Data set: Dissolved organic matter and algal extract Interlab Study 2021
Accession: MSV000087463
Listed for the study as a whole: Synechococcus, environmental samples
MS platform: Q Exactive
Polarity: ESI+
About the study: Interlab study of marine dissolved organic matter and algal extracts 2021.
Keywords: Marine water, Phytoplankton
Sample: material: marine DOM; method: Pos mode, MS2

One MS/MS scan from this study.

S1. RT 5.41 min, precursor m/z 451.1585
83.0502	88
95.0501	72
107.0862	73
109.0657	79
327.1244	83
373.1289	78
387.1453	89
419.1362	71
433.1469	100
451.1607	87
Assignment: Losses from the precursor: CH2O2 + H2O to 387.1453. Ion C22H27O10+, likely [M+H]+ of C22H26O10; structure open. This scan alone may not settle the call. Estimated probability 0.74.
